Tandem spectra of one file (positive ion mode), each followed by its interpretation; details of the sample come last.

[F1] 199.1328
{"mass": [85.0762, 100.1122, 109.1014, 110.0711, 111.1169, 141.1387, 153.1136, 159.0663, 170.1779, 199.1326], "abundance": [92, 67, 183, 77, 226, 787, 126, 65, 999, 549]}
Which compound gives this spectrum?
Ion formula probably C11H19O3+. Much of the strong signal is not assigned to this ion. It comes off at 677 s.

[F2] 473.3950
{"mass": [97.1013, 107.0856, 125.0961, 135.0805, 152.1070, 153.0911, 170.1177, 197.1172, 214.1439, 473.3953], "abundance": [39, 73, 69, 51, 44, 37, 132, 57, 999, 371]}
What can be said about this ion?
Candidate ion formulas, none certain: C26H53N2O5+ (score 0.71, explains 100%). Assuming C26H53N2O5+: assigned ions: 214.1439 C11H20NO3+, 197.1172 C11H17O3+, 170.1177 C9H16NO2+, 152.1070 C9H14NO+, 135.0805 C9H11O+, 125.0961 C8H13O+, 107.0856 C8H11+. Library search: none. It comes off at 569 s.

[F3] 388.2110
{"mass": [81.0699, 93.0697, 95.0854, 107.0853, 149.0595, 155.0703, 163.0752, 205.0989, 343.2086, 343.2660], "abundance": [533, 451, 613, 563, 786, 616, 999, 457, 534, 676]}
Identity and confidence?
Ion formula probably C22H30NO5+. This scan alone may not settle the call. It comes off at 633 s.
Peak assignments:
- m/z 81.0699 C6H9+
- m/z 93.0697 C7H9+
- m/z 95.0854 C7H11+
- m/z 107.0853 C8H11+
- m/z 149.0595 C9H9O2+
- m/z 155.0703 C8H11O3+
- m/z 163.0752 C10H11O2+

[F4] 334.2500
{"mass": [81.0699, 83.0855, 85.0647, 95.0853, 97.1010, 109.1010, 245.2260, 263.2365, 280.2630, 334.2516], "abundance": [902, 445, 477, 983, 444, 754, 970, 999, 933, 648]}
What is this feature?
By mass alone: 109.1010 C8H13+, 97.1010 C7H13+, 95.0853 C7H11+, 85.0647 C5H9O+, 83.0855 C6H11+, 81.0699 C6H9+. Formula: undetermined. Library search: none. It comes off at 631 s.

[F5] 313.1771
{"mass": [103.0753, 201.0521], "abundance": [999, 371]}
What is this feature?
Ion formula probably C18H26NaO3+. This ion alone may not settle the call. It comes off at 428 s.
Peak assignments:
- m/z 103.0753 C5H11O2+
- m/z 201.0521 C10H10NaO3+ (loss of C8H16)

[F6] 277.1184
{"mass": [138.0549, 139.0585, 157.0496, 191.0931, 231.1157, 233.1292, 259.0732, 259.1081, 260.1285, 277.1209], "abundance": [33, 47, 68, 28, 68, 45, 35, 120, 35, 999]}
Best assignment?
Mass differences fit H2O to 259.1081, CO2 to 233.1292. By mass alone: 157.0496 C7H9O4+, 138.0549 C7H8NO2+. Formula: undetermined. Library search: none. It comes off at 74 s.

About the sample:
Source given for the study: environmental samples
Acquired on: Q Exactive
Preparation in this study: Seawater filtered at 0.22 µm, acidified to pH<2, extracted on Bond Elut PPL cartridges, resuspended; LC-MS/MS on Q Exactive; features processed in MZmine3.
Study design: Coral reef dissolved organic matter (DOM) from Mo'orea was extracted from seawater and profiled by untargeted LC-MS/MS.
Setting: coral reef, Mo'orea
Method: Q Exactive LC-MS/MS, PPL extract
Material: seawater DOM (PPL extract)
Dataset: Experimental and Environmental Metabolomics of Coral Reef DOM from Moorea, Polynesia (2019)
